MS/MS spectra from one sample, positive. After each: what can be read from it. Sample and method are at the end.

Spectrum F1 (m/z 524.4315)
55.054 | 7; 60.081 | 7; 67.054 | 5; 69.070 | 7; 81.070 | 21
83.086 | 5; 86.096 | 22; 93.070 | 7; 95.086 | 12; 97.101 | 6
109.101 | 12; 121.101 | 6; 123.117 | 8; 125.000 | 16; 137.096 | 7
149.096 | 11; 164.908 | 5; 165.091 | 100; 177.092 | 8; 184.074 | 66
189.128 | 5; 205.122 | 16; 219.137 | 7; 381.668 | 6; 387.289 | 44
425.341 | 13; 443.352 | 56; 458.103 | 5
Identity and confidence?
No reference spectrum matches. Formula: undetermined. By mass alone: 123.117 C9H15+, 121.101 C9H13+, 109.101 C8H13+, 97.101 C7H13+, 95.086 C7H11+, 93.070 C7H9+, 86.096 C5H12N+, 81.070 C6H9+, 69.070 C5H9+, 67.054 C5H7+, 60.081 C3H10N+, 55.054 C4H7+. Elutes at 8.2 min.

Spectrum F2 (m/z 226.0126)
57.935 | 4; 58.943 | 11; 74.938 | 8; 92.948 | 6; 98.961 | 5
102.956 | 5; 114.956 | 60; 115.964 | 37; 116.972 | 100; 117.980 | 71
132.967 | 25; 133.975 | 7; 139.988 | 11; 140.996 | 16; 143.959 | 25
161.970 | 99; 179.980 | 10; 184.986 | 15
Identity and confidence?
Reads as inorganic or metal-containing ion. Confidence 0.80. Elutes at 8.1 min.

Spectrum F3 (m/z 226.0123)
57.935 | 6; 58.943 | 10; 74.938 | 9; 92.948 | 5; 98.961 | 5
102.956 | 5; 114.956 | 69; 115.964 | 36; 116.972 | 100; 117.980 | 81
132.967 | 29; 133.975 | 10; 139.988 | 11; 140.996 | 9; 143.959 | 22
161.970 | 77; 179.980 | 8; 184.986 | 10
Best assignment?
Reads as inorganic or metal-containing ion. Confidence 0.80. Elutes at 8.2 min.

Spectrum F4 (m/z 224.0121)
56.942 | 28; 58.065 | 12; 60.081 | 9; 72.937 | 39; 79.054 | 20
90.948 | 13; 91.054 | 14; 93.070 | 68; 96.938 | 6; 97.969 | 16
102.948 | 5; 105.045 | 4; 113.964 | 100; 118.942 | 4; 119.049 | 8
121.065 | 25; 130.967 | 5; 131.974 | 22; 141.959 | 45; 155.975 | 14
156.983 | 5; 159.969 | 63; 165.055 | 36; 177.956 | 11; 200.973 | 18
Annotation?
Reads as inorganic or metal-containing ion. Confidence 0.80. Elutes at 8.1 min.

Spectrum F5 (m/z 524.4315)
55.054 | 4 (C4H7+); 67.054 | 5 (C5H7+); 69.070 | 7 (C5H9+); 81.070 | 14 (C6H9+); 83.086 | 5 (C6H11+)
95.086 | 13 (C7H11+); 107.086 | 4 (C8H11+); 109.101 | 12 (C8H13+); 123.117 | 5 (C9H15+); 137.096 | 7 (C9H13O+)
149.097 | 12 (C10H13O+); 163.112 | 7 (C11H15O+); 165.091 | 100 (C10H13O2+); 177.091 | 7 (C11H13O2+); 191.107 | 4 (C12H15O2+)
205.123 | 13 (C13H17O2+); 425.342 | 11 (C29H45O2+); 443.352 | 80 (C29H47O3+); 443.413 | 4; 461.361 | 6 (C29H49O4+)
What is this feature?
C31H58NO5+; most likely C31H54O5 as [M+NH4]+. No structure assigned. Class: Prenol lipids. Confidence 0.88. Elutes at 8.1 min.

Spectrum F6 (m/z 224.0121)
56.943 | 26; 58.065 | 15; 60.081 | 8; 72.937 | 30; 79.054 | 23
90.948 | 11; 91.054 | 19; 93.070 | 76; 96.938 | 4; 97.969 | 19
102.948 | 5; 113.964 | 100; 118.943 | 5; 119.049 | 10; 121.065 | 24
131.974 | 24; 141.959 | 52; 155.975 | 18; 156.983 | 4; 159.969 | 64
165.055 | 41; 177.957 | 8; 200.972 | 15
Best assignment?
Reads as inorganic or metal-containing ion. Confidence 0.80. Elutes at 8.1 min.

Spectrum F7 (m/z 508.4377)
55.055 | 5 (C4H7+); 60.081 | 6; 69.070 | 7 (C5H9+); 81.070 | 13 (C6H9+); 86.097 | 12
93.070 | 6 (C7H9+); 95.086 | 12 (C7H11+); 104.107 | 41; 109.101 | 11 (C8H13+); 149.096 | 100 (C10H13O+)
165.055 | 84 (C9H9O3+); 165.091 | 51 (C10H13O2+); 167.070 | 12 (C9H11O3+); 249.882 | 6; 297.128 | 7
323.082 | 8; 420.055 | 7; 427.358 | 22 (C29H47O2+); 445.330 | 42
What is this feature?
Ion formula probably C31H58NO4+. A better scan would help confirm this. Confidence 0.87. Elutes at 8.1 min.

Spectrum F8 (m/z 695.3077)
430.214 | 4; 431.222 | 12; 445.241 | 11; 489.230 | 6; 503.245 | 7
504.252 | 13; 563.265 | 100 (C34H35N4O4+); 695.309 | 33 (C39H43N4O8+ precursor)
What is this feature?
Ion formula probably C39H43N4O8+. Confidence 0.65. Elutes at 8.2 min.
Possible structures for C39H42N4O8 [M+H]+ (probability): C=Cc1c(C)c2cc3[nH]c(cc4nc(cc5nc(cc1[nH]2)C(C)=C5CCC(=O)OC1OC(CO)C(O)C1O)C(CCC(=O)O)=C4C)c(C)c3C=C: 25%; C=CC1=C(C)C2=CC3=NC(=CC4=NC(=CC5=NC(=CC1=N2)C(C)=C5CC)C(C)=C4CCC(=O)O)C(CCC(=O)OC1OCC(O)C(O)C1O)=C3C (in silico): 4%; none of these: 71%

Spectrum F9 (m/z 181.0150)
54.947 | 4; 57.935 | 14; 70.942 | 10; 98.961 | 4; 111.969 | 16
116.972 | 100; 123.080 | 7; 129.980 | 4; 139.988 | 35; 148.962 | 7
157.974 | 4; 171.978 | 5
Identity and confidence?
Reads as inorganic or metal-containing ion. Confidence 0.80. Elutes at 8.1 min.

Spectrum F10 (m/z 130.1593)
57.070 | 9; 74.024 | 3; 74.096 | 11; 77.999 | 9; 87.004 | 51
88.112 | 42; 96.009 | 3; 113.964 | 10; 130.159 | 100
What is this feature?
Ion formula C8H20N+; adduct and structure open. Possibly formed in the source. Elutes at 8.1 min.

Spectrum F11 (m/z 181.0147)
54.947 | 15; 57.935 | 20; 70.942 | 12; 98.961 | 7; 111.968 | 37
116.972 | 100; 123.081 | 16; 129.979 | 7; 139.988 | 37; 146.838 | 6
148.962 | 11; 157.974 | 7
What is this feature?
Reads as inorganic or metal-containing ion. Confidence 0.80. Elutes at 8.1 min.

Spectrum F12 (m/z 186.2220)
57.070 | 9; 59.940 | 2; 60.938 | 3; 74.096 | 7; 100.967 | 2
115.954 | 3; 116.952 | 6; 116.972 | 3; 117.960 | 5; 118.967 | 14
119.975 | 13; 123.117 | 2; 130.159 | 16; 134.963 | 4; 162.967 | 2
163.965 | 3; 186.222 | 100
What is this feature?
Ion formula C12H28N+; adduct and structure open. Elutes at 8.1 min.

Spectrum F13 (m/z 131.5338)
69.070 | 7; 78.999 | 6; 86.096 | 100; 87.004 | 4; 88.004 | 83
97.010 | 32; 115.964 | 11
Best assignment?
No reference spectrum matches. Formula: undetermined. Elutes at 8.1 min.

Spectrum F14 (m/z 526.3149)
55.054 | 11 (C4H7+); 57.034 | 8 (C3H5O+); 57.070 | 40 (C4H9+); 67.054 | 23 (C5H7+); 69.070 | 26 (C5H9+)
71.049 | 8 (C4H7O+); 71.086 | 31 (C5H11+); 81.070 | 32 (C6H9+); 83.085 | 8 (C6H11+); 85.101 | 15 (C6H13+)
88.039 | 79 (C3H6NO2+); 95.086 | 25 (C7H11+); 97.101 | 9 (C7H13+); 98.984 | 40 (H4O4P+); 106.050 | 33 (C3H8NO3+)
109.101 | 18 (C8H13+); 123.117 | 10 (C9H15+); 149.096 | 9 (C10H13O+); 155.010 | 23 (C3H8O5P+); 165.091 | 85 (C10H13O2+)
166.095 | 40; 205.123 | 10 (C13H17O2+); 341.305 | 100 (C21H41O3+); 354.301 | 12 (C21H40NO3+); 421.272 | 23 (C21H42O6P+)
444.355 | 57; 445.363 | 31; 462.364 | 12
Annotation?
Tentatively the lipid LPS 18:0 (C24H48NO9P, [M+H]+). Confidence 0.63. Elutes at 8.2 min.

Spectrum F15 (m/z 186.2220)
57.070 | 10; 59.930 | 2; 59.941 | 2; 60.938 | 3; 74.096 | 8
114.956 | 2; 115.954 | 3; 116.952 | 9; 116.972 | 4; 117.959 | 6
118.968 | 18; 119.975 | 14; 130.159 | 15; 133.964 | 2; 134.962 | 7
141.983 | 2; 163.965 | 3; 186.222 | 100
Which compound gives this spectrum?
Ion formula C12H28N+; adduct and structure open. Elutes at 8.1 min.

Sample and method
Organism or sample type: Mus musculus
Acquired on: Q Exactive
Title: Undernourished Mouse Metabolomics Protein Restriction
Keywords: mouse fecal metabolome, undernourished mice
